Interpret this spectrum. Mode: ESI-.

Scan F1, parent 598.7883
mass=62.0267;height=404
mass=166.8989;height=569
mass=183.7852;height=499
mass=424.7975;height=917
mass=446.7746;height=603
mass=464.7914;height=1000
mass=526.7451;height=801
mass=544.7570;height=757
Likely inorganic or metal-containing ion. (p = 0.80).

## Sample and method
Organism or sample type: Homo sapiens
Acquired on: Thermo Q Exactive Orbitrap
Material: LNCaP AI cells
Extract: butanol-methanol (1:1)
Method: negative polarity, reversed-phase C18
Strain: LNCaP AI
Run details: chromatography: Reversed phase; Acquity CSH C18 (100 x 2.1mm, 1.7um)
Project: THEM6-mediated lipid remodelling sustains stress resistance in cancer
